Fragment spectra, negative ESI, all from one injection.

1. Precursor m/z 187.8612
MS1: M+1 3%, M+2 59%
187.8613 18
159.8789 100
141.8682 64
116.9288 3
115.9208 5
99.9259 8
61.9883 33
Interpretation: Reads as inorganic or metal-containing ion. Confidence 0.80. Retention 4.5 min. CE 57.

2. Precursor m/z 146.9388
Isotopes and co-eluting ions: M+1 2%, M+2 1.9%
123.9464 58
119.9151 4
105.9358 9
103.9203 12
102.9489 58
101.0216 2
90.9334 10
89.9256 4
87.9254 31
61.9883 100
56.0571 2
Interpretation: Reads as inorganic or metal-containing ion. Confidence 0.80. Retention 4.5 min. CE 57.

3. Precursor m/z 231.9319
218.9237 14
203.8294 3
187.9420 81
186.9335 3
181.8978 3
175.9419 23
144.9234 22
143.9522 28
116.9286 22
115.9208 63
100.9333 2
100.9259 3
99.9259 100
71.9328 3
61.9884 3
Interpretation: Reads as inorganic or metal-containing ion. Confidence 0.80. Retention 4.5 min. CE 57.

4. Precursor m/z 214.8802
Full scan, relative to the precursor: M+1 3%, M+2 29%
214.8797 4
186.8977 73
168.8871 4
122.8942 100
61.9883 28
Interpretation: Reads as inorganic or metal-containing ion. Confidence 0.80. Retention 4.5 min. CE 57.

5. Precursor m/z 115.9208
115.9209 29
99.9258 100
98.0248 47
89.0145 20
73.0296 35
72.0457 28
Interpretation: No confident formula. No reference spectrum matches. The spectrum may be mixed. Retention 4.5 min. CE 57.

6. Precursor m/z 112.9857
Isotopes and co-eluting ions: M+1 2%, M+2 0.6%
112.9859 3 C2F3O2- precursor
68.9958 100 CF3-
Interpretation: [M-H]- of C2HF3O2; best candidate, uncertain: Trifluoroacetic acid, O=C(O)C(F)(F)F. Likely class: Carboxylic acids and derivatives. A better scan would help confirm this. Confidence 0.63. Retention 4.5 min. CE 57.
Structure candidates for C2HF3O2 [M-H]-, most likely first: Trifluoroacetic acid, O=C(O)C(F)(F)F, p=0.63; 2,2-difluoro-2-hydroxyacetyl fluoride, O=C(F)C(O)(F)F, p=0.04; difluoromethyl carbonofluoridate, O=C(F)OC(F)F, p=0.03; none of these, p=0.30

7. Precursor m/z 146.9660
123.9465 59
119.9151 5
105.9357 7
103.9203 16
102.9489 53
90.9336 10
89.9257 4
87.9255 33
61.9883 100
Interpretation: Reads as inorganic or metal-containing ion. Confidence 0.80. The spectrum may be mixed. Retention 4.5 min. CE 57.

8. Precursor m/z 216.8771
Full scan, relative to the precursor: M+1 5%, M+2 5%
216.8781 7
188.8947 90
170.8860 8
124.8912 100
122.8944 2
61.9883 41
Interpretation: Reads as inorganic or metal-containing ion. Confidence 0.80. Retention 4.5 min. CE 57.

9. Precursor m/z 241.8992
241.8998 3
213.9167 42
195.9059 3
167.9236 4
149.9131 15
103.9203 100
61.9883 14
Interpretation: Reads as inorganic or metal-containing ion. Confidence 0.80. Retention 4.5 min. CE 57.

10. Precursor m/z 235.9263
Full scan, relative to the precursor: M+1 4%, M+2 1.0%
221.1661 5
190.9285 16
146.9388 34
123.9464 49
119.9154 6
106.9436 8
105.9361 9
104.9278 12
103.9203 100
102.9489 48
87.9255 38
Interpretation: Reads as inorganic or metal-containing ion. Confidence 0.80. Retention 4.5 min. CE 57.

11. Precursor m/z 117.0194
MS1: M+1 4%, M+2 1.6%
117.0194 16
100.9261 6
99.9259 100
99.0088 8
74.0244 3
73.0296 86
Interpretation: Likely Succinic acid, O=C(O)CCC(=O)O (C4H6O4, [M-H]-). Retention 4.5 min. CE 57.

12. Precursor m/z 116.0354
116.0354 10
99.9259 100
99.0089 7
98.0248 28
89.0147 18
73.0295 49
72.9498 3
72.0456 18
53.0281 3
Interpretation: Composition C4H6NO3-; not identified further. The spectrum may be mixed. Retention 4.5 min. CE 57.

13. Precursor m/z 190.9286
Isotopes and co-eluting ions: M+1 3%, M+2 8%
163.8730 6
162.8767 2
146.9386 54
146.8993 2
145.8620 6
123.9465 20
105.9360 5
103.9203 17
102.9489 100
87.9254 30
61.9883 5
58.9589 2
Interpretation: Reads as inorganic or metal-containing ion. Confidence 0.80. Retention 4.5 min. CE 57.

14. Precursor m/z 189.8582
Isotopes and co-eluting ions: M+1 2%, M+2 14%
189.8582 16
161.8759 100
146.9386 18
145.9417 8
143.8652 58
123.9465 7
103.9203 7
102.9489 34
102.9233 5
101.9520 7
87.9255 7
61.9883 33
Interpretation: Reads as inorganic or metal-containing ion. Confidence 0.80. Retention 4.5 min. CE 57.

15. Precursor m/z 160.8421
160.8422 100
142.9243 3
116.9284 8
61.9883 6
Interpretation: Reads as inorganic or metal-containing ion. Confidence 0.80. Retention 4.5 min. CE 57.

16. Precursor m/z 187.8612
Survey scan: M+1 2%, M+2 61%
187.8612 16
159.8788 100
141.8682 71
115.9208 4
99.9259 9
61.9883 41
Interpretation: Reads as inorganic or metal-containing ion. Confidence 0.80. Retention 4.5 min. CE 57.

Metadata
Study organism: Eggerthella lenta
Mass spectrometer: Thermo Q Exactive HF hybrid Orbitrap
Run details: sample: R_c_TP4i_2; chromatography: HILIC; ACQUITY UPLC BEH Amide (150 x 2.1mm,1.7um); material: Bacterial culture supernatant
Title: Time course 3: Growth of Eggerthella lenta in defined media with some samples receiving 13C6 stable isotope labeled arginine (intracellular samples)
